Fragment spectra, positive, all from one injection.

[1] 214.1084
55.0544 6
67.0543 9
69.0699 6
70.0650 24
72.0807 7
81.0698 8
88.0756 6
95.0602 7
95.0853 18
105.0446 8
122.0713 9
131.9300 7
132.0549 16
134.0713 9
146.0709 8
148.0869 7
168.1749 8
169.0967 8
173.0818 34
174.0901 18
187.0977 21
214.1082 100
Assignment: Tentative composition C11H12N5+. tR 4.9 min.
Annotated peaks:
55.0544 C4H7+ loss of C7H5N5
67.0543 C5H7+ loss of C6H5N5
69.0699 C5H9+ loss of C6H3N5
70.0650 C4H8N+ loss of C7H4N4
81.0698 C6H9+ loss of C5H3N5
95.0602 C5H7N2+ loss of C6H5N3
105.0446 C6H5N2+ loss of C5H7N3
122.0713 C6H8N3+ loss of C5H4N2
132.0549 C7H6N3+ loss of C4H6N2
134.0713 C7H8N3+ loss of C4H4N2
146.0709 C8H8N3+ loss of C3H4N2
148.0869 C8H10N3+ loss of C3H2N2
173.0818 C9H9N4+ loss of C2H3N
174.0901 C9H10N4+•
187.0977 C10H11N4+ loss of HCN
214.1082 C11H12N5+ precursor

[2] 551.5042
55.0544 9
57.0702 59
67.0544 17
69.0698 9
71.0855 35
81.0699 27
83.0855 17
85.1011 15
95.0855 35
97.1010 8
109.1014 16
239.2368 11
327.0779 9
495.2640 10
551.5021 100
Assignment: Tentative composition C35H67O4+. tR 4.9 min.
Annotated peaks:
55.0544 C4H7+
57.0702 C4H9+
67.0544 C5H7+
69.0698 C5H9+
71.0855 C5H11+
81.0699 C6H9+
83.0855 C6H11+
85.1011 C6H13+
95.0855 C7H11+
97.1010 C7H13+
109.1014 C8H13+
239.2368 C16H31O+
551.5021 C35H67O4+ precursor

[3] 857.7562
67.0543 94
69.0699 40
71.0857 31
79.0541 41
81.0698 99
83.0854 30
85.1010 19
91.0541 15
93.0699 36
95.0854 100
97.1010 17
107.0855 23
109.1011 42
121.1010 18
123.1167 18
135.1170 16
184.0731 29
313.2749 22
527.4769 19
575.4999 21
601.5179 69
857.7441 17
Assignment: Small ions: 135.1170 C10H15+, 123.1167 C9H15+, 121.1010 C9H13+, 109.1011 C8H13+, 107.0855 C8H11+, 97.1010 C7H13+, 95.0854 C7H11+, 93.0699 C7H9+, 91.0541 C7H7+, 85.1010 C6H13+, 83.0854 C6H11+, 81.0698 C6H9+, 79.0541 C6H7+, 71.0857 C5H11+, 69.0699 C5H9+, 67.0543 C5H7+. Formula: undetermined. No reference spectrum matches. tR 5.0 min.

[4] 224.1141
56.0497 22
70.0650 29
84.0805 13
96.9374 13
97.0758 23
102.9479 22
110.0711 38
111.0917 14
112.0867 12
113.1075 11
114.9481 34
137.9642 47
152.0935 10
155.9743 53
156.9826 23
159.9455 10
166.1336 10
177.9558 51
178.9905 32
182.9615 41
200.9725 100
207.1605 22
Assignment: Small ions: 113.1075 C6H13N2+, 112.0867 C5H10N3+, 111.0917 C6H11N2+, 110.0711 C5H8N3+, 97.0758 C5H9N2+, 84.0805 C5H10N+, 70.0650 C4H8N+, 56.0497 C3H6N+. Formula: undetermined. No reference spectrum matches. tR 5.1 min.

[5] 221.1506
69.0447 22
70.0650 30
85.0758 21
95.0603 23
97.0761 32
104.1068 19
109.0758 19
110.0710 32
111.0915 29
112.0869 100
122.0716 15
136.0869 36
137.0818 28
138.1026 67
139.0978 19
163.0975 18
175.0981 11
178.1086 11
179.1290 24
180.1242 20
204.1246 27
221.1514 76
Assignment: Tentative composition C10H17N6+. tR 5.1 min.
Annotated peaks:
69.0447 C3H5N2+ loss of C7H12N4
70.0650 C4H8N+ loss of C6H9N5
85.0758 C4H9N2+ loss of C6H8N4
95.0603 C5H7N2+ loss of C5H10N4
97.0761 C5H9N2+ loss of C5H8N4
109.0758 C6H9N2+ loss of C4H8N4
110.0710 C5H8N3+ loss of C5H9N3
111.0915 C6H11N2+ loss of C4H6N4
112.0869 C5H10N3+ loss of C5H7N3
122.0716 C6H8N3+ loss of C4H9N3
136.0869 C7H10N3+ loss of C3H7N3
137.0818 C6H9N4+ loss of C4H8N2
138.1026 C7H12N3+ loss of C3H5N3
139.0978 C6H11N4+ loss of C4H6N2
163.0975 C8H11N4+ loss of C2H6N2
175.0981 C9H11N4+ loss of CH6N2
178.1086 C8H12N5+ loss of C2H5N
179.1290 C9H15N4+ loss of CH2N2
180.1242 C8H14N5+ loss of C2H3N
204.1246 C10H14N5+ loss of NH3
221.1514 C10H17N6+ precursor

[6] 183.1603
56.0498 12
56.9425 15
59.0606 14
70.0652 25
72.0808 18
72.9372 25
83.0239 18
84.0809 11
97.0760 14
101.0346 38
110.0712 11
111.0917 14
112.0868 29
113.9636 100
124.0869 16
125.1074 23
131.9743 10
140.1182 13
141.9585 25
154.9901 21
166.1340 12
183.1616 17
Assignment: Tentative composition C9H19N4+. tR 5.2 min.

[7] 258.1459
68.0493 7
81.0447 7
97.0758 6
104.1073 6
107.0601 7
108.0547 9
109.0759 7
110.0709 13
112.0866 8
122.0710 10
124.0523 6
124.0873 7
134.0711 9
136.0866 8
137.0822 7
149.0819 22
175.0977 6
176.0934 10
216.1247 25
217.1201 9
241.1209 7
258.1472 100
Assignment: Tentative composition C12H16N7+. tR 5.4 min.
Annotated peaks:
68.0493 C4H6N+ loss of C8H10N6
81.0447 C4H5N2+ loss of C8H11N5
97.0758 C5H9N2+ loss of C7H7N5
107.0601 C6H7N2+ loss of C6H9N5
108.0547 C5H6N3+ loss of C7H10N4
109.0759 C6H9N2+ loss of C6H7N5
110.0709 C5H8N3+ loss of C7H8N4
112.0866 C5H10N3+ loss of C7H6N4
122.0710 C6H8N3+ loss of C6H8N4
124.0873 C6H10N3+ loss of C6H6N4
134.0711 C7H8N3+ loss of C5H8N4
136.0866 C7H10N3+ loss of C5H6N4
137.0822 C6H9N4+ loss of C6H7N3
149.0819 C7H9N4+ loss of C5H7N3
175.0977 C9H11N4+ loss of C3H5N3
176.0934 C8H10N5+ loss of C4H6N2
216.1247 C11H14N5+ loss of CH2N2
217.1201 C10H13N6+ loss of C2H3N
258.1472 C12H16N7+ precursor

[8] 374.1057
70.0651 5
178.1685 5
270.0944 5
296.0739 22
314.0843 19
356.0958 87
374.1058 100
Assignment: Likely formula C13H21NO10 ([M+Na]+, ion C13H21NNaO10+). Likely class: Organooxygen compounds. tR 5.5 min.
Annotated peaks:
70.0651 C4H8N+
270.0944 C10H17NNaO6+ loss of C3H4O4
296.0739 C11H15NNaO7+ loss of C2H6O3
314.0843 C11H17NNaO8+ loss of C2H4O2
356.0958 C13H19NNaO9+ loss of H2O
374.1058 C13H21NNaO10+ precursor
Ranked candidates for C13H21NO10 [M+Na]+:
N-Acetyl-9-O-acetylneuraminic acid, CC(=O)NC1C(O)CC(O)(C(=O)O)OC1C(O)C(O)COC(C)=O (21%)
CC(=O)NC1C(OC(C)=O)CC(O)(C(=O)O)OC1C(O)C(O)CO (18%)
7-O-Acetyl-N-acetylneuraminic acid, CC(=O)NC1C(O)CC(O)(C(=O)O)OC1C(OC(C)=O)C(O)CO (11%)
CC(=O)N(C(C)=O)C1C(O)CC(O)(C(=O)O)OC1C(O)C(O)CO (4%)
none of these (46%)

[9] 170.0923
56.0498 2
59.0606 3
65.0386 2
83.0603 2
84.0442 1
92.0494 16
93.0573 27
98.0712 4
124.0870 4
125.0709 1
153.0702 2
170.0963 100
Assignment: Mass differences fit CH2O2 to 124.0870. Tentative formulas, best first: C7H12N3O2+ (90% of fragment height). The first would be C7H11N3O2 as [M+H]+. Assuming C7H12N3O2+: peaks explained: 125.0709 C6H9N2O+, 124.0870 C6H10N3+, 98.0712 C4H8N3+, 92.0494 C6H6N+, 84.0442 C4H6NO+, 83.0603 C4H7N2+, 65.0386 C5H5+, 59.0606 C2H7N2+, 56.0498 C3H6N+. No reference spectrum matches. tR 5.6 min.

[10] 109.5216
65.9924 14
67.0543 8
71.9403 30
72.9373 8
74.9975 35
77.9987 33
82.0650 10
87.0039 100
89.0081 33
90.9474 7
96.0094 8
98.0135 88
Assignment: Formula: undetermined. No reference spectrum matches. tR 5.8 min.

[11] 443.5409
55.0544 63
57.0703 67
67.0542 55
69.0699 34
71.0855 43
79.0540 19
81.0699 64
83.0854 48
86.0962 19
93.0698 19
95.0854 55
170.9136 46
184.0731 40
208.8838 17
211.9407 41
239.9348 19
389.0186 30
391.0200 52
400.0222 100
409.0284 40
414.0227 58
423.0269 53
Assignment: Small ions: 95.0854 C7H11+, 93.0698 C7H9+, 86.0962 C5H12N+, 83.0854 C6H11+, 81.0699 C6H9+, 79.0540 C6H7+, 71.0855 C5H11+, 69.0699 C5H9+, 67.0542 C5H7+, 57.0703 C4H9+, 55.0544 C4H7+. Formula: undetermined. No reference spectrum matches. tR 5.9 min.

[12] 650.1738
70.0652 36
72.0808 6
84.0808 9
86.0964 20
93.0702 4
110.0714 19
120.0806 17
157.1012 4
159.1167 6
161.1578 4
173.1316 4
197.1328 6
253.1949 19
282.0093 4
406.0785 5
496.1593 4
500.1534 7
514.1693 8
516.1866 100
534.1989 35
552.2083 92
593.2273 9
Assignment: Small ions: 159.1167 C12H15+, 120.0806 C8H10N+, 110.0714 C5H8N3+, 86.0964 C5H12N+, 84.0808 C5H10N+, 72.0808 C4H10N+, 70.0652 C4H8N+. Formula: undetermined. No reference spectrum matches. tR 6.0 min.

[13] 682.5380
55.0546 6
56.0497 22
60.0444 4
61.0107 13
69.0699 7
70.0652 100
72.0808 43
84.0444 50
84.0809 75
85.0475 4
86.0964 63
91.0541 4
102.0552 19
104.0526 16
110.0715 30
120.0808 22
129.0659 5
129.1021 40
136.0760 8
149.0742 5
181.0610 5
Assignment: Small ions: 136.0760 C8H10NO+, 129.1021 C6H13N2O+, 129.0659 C5H9N2O2+, 120.0808 C8H10N+, 110.0715 C5H8N3+, 102.0552 C4H8NO2+, 86.0964 C5H12N+, 84.0809 C5H10N+, 84.0444 C4H6NO+, 72.0808 C4H10N+, 70.0652 C4H8N+, 69.0699 C5H9+, 56.0497 C3H6N+, 55.0546 C4H7+. Formula: undetermined. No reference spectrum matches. tR 6.0 min.

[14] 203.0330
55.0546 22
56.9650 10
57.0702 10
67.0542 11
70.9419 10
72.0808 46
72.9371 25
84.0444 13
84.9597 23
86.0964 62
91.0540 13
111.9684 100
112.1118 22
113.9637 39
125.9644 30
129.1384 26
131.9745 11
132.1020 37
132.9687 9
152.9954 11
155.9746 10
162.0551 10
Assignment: Small ions: 91.0540 C7H7+, 84.0444 C4H6NO+, 67.0542 C5H7+. Formula: undetermined. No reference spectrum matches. tR 6.1 min.

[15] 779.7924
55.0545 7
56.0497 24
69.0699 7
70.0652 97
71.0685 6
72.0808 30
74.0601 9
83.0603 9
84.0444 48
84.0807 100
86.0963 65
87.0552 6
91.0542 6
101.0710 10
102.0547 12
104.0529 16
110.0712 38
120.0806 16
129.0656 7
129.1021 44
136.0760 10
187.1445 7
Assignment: Small ions: 136.0760 C8H10NO+, 129.1021 C6H13N2O+, 129.0656 C5H9N2O2+, 120.0806 C8H10N+, 110.0712 C5H8N3+, 102.0547 C4H8NO2+, 101.0710 C4H9N2O+, 91.0542 C7H7+, 87.0552 C3H7N2O+, 86.0963 C5H12N+, 84.0807 C5H10N+, 84.0444 C4H6NO+, 83.0603 C4H7N2+, 74.0601 C3H8NO+, 72.0808 C4H10N+, 70.0652 C4H8N+, 69.0699 C5H9+, 56.0497 C3H6N+, 55.0545 C4H7+. Formula: undetermined. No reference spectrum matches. tR 6.2 min.

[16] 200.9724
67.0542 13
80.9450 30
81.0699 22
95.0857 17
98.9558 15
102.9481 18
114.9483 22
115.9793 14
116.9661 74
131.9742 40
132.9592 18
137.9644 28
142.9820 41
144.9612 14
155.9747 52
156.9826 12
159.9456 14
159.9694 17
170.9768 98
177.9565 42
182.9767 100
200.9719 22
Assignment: Likely inorganic or metal-containing ion. tR 7.4 min.

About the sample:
MS platform: Q Exactive
Study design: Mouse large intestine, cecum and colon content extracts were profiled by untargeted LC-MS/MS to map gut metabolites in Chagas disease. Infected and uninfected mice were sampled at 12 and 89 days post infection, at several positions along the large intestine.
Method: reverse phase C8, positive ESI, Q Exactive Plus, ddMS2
Run type: blank
Data set: Mice GIMap Large-Intestine Positive
Accession: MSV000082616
